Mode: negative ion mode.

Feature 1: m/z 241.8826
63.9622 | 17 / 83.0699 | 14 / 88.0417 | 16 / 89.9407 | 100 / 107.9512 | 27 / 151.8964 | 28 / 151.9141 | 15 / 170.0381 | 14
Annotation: Likely inorganic or metal-containing ion. It comes off at 0.4 min. CE 35.

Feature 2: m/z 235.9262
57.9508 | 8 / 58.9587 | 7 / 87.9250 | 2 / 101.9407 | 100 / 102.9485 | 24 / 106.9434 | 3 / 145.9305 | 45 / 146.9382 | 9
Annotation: Likely inorganic or metal-containing ion. It comes off at 0.4 min. CE 35.

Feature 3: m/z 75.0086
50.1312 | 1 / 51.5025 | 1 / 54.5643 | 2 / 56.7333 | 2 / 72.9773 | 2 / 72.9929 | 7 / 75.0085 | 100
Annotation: Ion C2H3O3-, likely [M-H]- of C2H4O3; structure open. It comes off at 0.4 min. CE 35.

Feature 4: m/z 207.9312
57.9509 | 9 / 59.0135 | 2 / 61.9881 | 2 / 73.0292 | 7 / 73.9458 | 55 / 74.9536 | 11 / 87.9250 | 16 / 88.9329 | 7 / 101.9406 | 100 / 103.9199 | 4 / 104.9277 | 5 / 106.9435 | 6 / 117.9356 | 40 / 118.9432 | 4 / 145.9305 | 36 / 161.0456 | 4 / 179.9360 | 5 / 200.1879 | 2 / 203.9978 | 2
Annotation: Likely inorganic or metal-containing ion. It comes off at 0.4 min. CE 35.

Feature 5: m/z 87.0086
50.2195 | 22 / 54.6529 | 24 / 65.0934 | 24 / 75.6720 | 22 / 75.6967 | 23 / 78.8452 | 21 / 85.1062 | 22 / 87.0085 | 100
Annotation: Tentative composition C3H3O3-. Another ion of the same compound would help confirm this. Much of the strong signal is not assigned to this ion. It comes off at 0.4 min. CE 35.

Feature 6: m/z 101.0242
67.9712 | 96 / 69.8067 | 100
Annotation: Composition C4H5O3-; not identified further. Possibly formed in the source. Much of the strong signal is not assigned to this ion. The spectrum may be mixed. It comes off at 0.4 min. CE 35.

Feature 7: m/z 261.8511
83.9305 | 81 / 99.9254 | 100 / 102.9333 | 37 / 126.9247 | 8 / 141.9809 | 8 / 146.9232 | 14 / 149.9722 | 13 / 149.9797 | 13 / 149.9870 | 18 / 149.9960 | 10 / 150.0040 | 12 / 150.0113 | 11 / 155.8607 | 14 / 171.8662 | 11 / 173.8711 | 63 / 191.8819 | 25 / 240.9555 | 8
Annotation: Likely inorganic or metal-containing ion. It comes off at 0.4 min. CE 35.

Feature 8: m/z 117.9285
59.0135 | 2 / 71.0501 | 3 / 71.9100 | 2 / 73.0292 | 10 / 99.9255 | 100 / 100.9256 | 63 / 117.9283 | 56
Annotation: Likely inorganic or metal-containing ion. It comes off at 0.4 min. CE 35.

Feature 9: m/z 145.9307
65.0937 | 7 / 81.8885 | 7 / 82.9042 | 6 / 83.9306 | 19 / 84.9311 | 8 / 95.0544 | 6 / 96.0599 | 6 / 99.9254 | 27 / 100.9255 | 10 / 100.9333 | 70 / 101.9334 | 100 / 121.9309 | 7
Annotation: Likely inorganic or metal-containing ion. It comes off at 0.4 min. CE 35.

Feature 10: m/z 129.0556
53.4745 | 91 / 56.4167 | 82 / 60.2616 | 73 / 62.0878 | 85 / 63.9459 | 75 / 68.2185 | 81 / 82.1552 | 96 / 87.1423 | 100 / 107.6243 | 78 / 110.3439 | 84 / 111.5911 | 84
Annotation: Tentative composition C6H9O3-. This scan alone may not settle the call. Much of the strong signal is not assigned to this ion. It comes off at 0.4 min. CE 35.

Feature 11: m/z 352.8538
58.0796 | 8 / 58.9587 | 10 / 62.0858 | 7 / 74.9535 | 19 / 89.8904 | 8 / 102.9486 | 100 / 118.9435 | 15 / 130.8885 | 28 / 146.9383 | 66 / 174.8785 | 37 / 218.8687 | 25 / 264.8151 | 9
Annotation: Likely inorganic or metal-containing ion. It comes off at 0.4 min. CE 35.

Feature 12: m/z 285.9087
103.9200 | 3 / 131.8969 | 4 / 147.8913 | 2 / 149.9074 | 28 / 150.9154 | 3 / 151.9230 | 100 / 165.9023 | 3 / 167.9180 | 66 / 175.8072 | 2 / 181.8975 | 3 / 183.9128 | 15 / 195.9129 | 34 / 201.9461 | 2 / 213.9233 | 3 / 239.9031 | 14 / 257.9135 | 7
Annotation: Likely inorganic or metal-containing ion. It comes off at 0.4 min. CE 35.

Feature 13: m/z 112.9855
56.2716 | 5 / 68.9954 | 100 <CF3- (CO2 lost)> / 69.0343 | 11 / 72.5990 | 4 / 75.6868 | 5 / 77.5383 | 5 / 84.9904 | 8 <CF3O- (CO lost)> / 87.8586 | 5 / 89.2776 | 5
Annotation: Likely Trifluoroacetic acid, O=C(O)C(F)(F)F (C2HF3O2, [M-H]-). It comes off at 0.5 min. CE 35.
Chance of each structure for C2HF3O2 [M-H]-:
81% Trifluoroacetic acid, O=C(O)C(F)(F)F
19% something else

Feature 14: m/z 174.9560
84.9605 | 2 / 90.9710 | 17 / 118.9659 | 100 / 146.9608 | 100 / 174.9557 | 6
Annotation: Likely calcium adduct ion: CaC3H3O6-. It comes off at 0.5 min. CE 35.

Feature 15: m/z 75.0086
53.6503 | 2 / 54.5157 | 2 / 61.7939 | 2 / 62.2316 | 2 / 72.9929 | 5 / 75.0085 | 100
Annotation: Composition C2H3O3-; not identified further. This scan alone may not settle the call. It comes off at 0.5 min. CE 35.

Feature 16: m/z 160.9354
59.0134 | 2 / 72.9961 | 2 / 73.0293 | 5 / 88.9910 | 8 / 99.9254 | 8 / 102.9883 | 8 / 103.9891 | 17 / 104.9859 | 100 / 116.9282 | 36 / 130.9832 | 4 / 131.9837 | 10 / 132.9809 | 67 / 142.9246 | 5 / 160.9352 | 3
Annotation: Likely inorganic or metal-containing ion. The spectrum may be mixed. It comes off at 0.5 min. CE 35.

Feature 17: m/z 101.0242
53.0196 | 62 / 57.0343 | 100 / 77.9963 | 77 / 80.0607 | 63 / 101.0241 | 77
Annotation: Tentative composition C4H5O3-. The spectrum may be mixed. It comes off at 0.5 min. CE 35.

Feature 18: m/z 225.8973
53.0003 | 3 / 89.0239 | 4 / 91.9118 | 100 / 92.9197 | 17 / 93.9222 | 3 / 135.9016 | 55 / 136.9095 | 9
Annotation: Likely inorganic or metal-containing ion. It comes off at 0.5 min. CE 35.

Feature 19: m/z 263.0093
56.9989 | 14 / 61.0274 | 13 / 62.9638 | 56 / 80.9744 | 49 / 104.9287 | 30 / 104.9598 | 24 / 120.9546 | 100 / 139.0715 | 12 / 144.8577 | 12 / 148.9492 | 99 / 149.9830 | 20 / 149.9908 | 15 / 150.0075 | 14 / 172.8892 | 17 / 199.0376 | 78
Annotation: Tentative composition C5H13O8P2-. This scan alone may not settle the call. Much of the strong signal is not assigned to this ion. It comes off at 0.5 min. CE 35.

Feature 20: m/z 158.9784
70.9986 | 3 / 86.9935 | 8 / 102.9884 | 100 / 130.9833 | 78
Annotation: Likely magnesium adduct ion: MgC3H3O6-. It comes off at 0.5 min. CE 35.

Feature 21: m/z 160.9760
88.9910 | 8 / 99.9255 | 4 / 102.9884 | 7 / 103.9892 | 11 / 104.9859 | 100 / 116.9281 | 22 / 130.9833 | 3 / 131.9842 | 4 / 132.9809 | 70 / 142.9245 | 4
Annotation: Likely inorganic or metal-containing ion. It comes off at 0.5 min. CE 35.

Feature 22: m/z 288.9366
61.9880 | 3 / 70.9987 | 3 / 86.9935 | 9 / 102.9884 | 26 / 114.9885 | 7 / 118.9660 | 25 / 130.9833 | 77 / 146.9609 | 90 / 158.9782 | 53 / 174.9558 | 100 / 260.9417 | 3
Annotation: Likely inorganic or metal-containing ion. It comes off at 0.5 min. CE 35.

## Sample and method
Organism or sample type: Homo sapiens
MS platform: Thermo Fusion Tribrid Orbitrap
Study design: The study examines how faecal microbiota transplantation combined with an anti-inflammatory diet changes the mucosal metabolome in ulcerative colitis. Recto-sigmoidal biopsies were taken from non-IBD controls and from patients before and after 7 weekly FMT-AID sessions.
Sample: material: colon biopsy; treatment: before FMT-AID; clinical group: ulcerative colitis; factor: Pre-FMT; sample source: Biopsy
Dataset: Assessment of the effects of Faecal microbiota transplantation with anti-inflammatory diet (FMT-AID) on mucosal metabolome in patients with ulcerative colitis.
